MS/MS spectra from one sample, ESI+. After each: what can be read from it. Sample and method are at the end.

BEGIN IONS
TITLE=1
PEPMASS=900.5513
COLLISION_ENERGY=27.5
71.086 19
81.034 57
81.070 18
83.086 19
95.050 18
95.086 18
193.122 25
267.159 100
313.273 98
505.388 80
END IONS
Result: Fragments with one fitting formula: 95.086 C7H11+, 95.050 C6H7O+, 83.086 C6H11+, 81.070 C6H9+, 81.034 C5H5O+.

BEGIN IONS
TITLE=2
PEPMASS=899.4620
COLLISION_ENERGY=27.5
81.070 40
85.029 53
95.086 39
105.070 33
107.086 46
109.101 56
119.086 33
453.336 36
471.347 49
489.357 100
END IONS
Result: Ion C45H71O18+, likely [M+H]+ of C45H70O18; structure open. (p = 0.78).
Fragment ions: 81.070 C6H9+; 85.029 C4H5O2+; 95.086 C7H11+; 105.070 C8H9+; 107.086 C8H11+; 109.101 C8H13+; 119.086 C9H11+; 453.336 C30H45O3+; 471.347 C30H47O4+; 489.357 C30H49O5+

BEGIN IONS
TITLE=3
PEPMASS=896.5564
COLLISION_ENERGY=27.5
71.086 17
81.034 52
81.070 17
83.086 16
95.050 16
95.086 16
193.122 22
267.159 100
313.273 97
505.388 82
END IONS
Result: Fragments with one fitting formula: 95.086 C7H11+, 95.050 C6H7O+, 83.086 C6H11+, 81.070 C6H9+, 81.034 C5H5O+.

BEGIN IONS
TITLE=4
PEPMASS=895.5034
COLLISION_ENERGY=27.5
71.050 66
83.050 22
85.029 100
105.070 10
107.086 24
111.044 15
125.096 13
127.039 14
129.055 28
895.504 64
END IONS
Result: Ion formula probably C47H75O16+. (p = 0.82).
Fragment ions: 71.050 C4H7O+; 83.050 C5H7O+; 85.029 C4H5O2+; 105.070 C8H9+; 107.086 C8H11+; 111.044 C6H7O2+; 125.096 C8H13O+; 127.039 C6H7O3+; 129.055 C6H9O3+; 895.504 C47H75O16+ precursor

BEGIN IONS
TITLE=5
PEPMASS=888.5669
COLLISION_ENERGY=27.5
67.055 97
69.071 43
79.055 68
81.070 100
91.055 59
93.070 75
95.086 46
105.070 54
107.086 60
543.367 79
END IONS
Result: Fragments with one fitting formula: 107.086 C8H11+, 105.070 C8H9+, 95.086 C7H11+, 93.070 C7H9+, 91.055 C7H7+, 81.070 C6H9+, 79.055 C6H7+.

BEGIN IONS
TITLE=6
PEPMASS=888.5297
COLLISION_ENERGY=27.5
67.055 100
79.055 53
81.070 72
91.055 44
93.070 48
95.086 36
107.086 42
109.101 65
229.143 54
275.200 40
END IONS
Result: Fragments with one fitting formula: 109.101 C8H13+, 107.086 C8H11+, 95.086 C7H11+, 93.070 C7H9+, 91.055 C7H7+, 81.070 C6H9+, 79.055 C6H7+.

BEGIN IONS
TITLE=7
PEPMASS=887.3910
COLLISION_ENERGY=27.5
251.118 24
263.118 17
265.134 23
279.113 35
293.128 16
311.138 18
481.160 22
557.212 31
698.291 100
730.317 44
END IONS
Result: No annotation.

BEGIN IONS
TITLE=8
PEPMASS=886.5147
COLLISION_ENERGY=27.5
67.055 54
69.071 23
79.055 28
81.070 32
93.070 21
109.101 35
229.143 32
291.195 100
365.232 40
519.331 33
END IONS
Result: Ion C45H76NO16+, likely [M+NH4]+ of C45H72O16; structure open. (p = 0.81).
Fragment ions: 67.055 C5H7+; 69.071 C5H9+; 79.055 C6H7+; 81.070 C6H9+; 93.070 C7H9+; 109.101 C8H13+; 229.143 C12H21O4+; 291.195 C18H27O3+; 365.232 C21H33O5+; 519.331 C30H47O7+

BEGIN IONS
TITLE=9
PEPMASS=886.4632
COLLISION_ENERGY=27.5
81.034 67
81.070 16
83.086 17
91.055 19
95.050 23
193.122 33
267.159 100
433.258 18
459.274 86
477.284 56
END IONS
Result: Fragments with one fitting formula: 95.050 C6H7O+, 91.055 C7H7+, 83.086 C6H11+, 81.070 C6H9+, 81.034 C5H5O+.

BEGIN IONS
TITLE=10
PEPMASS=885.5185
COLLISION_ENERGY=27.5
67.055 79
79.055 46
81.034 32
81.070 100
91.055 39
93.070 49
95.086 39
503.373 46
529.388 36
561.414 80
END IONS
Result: Ion formula probably C46H77O16+. (p = 0.76).
Fragment ions: 67.055 C5H7+; 79.055 C6H7+; 81.034 C5H5O+; 81.070 C6H9+; 91.055 C7H7+; 93.070 C7H9+; 95.086 C7H11+; 503.373 C31H51O5+; 529.388 C33H53O5+; 561.414 C34H57O6+

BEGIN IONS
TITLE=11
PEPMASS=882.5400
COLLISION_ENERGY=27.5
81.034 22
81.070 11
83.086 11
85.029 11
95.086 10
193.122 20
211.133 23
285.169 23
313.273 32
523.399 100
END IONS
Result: Ion C43H80NO17+, likely [M+NH4]+ of C43H76O17; structure open. (p = 0.81).
Fragment ions: 81.034 C5H5O+; 81.070 C6H9+; 83.086 C6H11+; 85.029 C4H5O2+; 95.086 C7H11+; 193.122 C12H17O2+; 211.133 C12H19O3+; 285.169 C15H25O5+; 313.273 C19H37O3+; 523.399 C31H55O6+

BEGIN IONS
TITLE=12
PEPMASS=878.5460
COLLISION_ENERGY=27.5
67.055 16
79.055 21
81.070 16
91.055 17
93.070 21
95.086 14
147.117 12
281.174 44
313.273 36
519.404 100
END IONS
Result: Ion C44H80NO16+, likely [M+NH4]+ of C44H76O16; structure open. (p = 0.77).
Fragment ions: 67.055 C5H7+; 79.055 C6H7+; 81.070 C6H9+; 91.055 C7H7+; 93.070 C7H9+; 95.086 C7H11+; 147.117 C11H15+; 281.174 C16H25O4+; 313.273 C19H37O3+; 519.404 C32H55O5+

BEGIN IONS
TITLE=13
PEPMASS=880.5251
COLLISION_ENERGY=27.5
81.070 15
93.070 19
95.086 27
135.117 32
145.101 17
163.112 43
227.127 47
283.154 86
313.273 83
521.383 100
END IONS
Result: Ion C43H78NO17+, likely [M+NH4]+ of C43H74O17; structure open. (p = 0.76).
Fragment ions: 81.070 C6H9+; 93.070 C7H9+; 95.086 C7H11+; 135.117 C10H15+; 145.101 C11H13+; 163.112 C11H15O+; 227.127 C12H19O4+; 283.154 C15H23O5+; 313.273 C19H37O3+; 521.383 C31H53O6+

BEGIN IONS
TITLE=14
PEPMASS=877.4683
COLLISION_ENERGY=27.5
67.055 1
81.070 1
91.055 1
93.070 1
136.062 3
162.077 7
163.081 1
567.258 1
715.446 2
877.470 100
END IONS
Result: Fragments with one fitting formula: 162.077 C7H8N5+, 136.062 C5H6N5+, 93.070 C7H9+, 91.055 C7H7+, 81.070 C6H9+.

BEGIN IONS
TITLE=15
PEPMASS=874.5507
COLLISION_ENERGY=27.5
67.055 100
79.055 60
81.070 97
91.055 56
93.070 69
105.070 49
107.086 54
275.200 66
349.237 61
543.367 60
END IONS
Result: Fragments with one fitting formula: 107.086 C8H11+, 105.070 C8H9+, 93.070 C7H9+, 91.055 C7H7+, 81.070 C6H9+, 79.055 C6H7+.

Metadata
Organism listed for the study: Ziziphus jujuba
MS platform: Q Exactive
Project: Reference metabolome of Ziziphus jujuba, several tissues, redundant spectra removed
